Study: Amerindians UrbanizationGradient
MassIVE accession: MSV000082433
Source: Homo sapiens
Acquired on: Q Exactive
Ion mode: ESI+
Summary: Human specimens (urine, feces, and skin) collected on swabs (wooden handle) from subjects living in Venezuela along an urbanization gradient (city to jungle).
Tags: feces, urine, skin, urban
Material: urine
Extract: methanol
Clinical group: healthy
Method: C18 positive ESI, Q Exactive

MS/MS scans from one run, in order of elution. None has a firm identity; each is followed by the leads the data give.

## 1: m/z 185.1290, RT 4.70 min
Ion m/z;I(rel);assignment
83.0858;8;C6H11+
84.9599;9;
98.0602;6;C5H8NO+ (loss of C4H9NO)
100.0758;7;C5H10NO+ (loss of C4H7NO)
102.9704;2;
109.0286;5;
109.0650;5;C7H9O+ (loss of C2H8N2O)
125.1075;26;C7H13N2+ (loss of C2H4O2)
126.0915;100;C7H12NO+ (loss of C2H5NO)
127.0950;3;
143.1181;14;C7H15N2O+ (loss of C2H2O)
185.1287;19;C9H17N2O2+ precursor
Call: C9H17N2O2+; most likely C9H16N2O2 as [M+H]+. No structure assigned. (p = 0.87).
Ranked candidates for C9H16N2O2 [M+H]+: N-[3-(2-oxopyrrolidin-1-yl)propyl]acetamide, CC(=O)NCCCN1CCCC1=O, p=43%; other, p=57%

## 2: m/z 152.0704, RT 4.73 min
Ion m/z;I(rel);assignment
67.0547;6;C5H7+ (loss of C3H3NO2)
79.0546;9;C6H7+ (loss of C2H3NO2)
81.0701;8;C6H9+ (loss of C2HNO2)
87.0042;10;
88.0044;18;
88.0233;14;
93.0701;15;C7H9+ (loss of CHNO2)
95.0129;56;C5H3O2+ (loss of C3H7N)
95.0856;8;
97.0098;12;
105.0701;7;
107.0493;10;C7H7O+ (loss of CH3NO)
107.0857;11;
109.0651;9;C7H9O+ (loss of HNCO)
110.0602;100;C6H8NO+ (loss of C2H2O)
111.0443;5;C6H7O2+ (loss of C2H3N)
123.0805;18;
124.0395;14;C6H6NO2+ (loss of C2H4)
125.0614;6;
125.0705;7;
134.0601;27;C8H8NO+ (loss of H2O)
152.0707;77;C8H10NO2+ precursor
Call: C8H10NO2+; most likely C8H9NO2 as [M+H]+. No structure assigned. (p = 0.73).
Ranked candidates for C8H9NO2 [M+H]+: Acetaminophen, CC(=O)Nc1ccc(O)cc1, p=18%; 1,2,3,6-Tetrahydrophthalimide, O=C1NC(=O)C2CC=CCC12, p=11%; 2-Acetamidophenol, CC(=O)Nc1ccccc1O, p=5%; other, p=66%

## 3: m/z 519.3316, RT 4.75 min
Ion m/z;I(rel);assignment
57.0704;2;C4H9+
81.0701;3;C6H9+
93.0692;2;C7H9+
95.0857;7;C7H11+
109.1013;3;C8H13+
121.1013;3;C9H13+
135.1176;2;C10H15+
173.1330;3;C13H17+
179.1039;2;
203.2180;2;
261.2229;2;C18H29O+
279.2327;2;C18H31O2+
289.2173;4;C19H29O2+
290.2215;2;
307.2296;6;
307.2612;2;
315.1216;2;
343.2246;2;
501.3171;4;
519.3304;100;C30H47O7+ precursor
Call: Ion formula probably C30H47O7+. (p = 0.65).
Ranked candidates for C30H46O7 [M+H]+: CC1(C)CCC2(C)CCC3(C)C(=CCC4C5(C)CC(O)C(O)C(C(=O)O)(C(=O)O)C5CCC43C)C2C1O, p=10%; CC(C)C1CCC2C1(C)CCC1(C)C3=CCC4C(C)(C(=O)O)C(O)C(O)C(O)C4(C(=O)O)C3CCC21C, p=8%; CC1(C)CCC2(C(=O)O)CCC3(C)C(=CCC4C5(C)CC(O)C(O)(O)C(C)(C(=O)O)C5CCC43C)C2C1, p=4%; CC1(C)CCC2(C(=O)O)CCC3=C(C(CO)CC4C3(C)CCC3C4(C)CC(O)C(O)C3(C)C(=O)O)C2C1, p=4%; other, p=74%
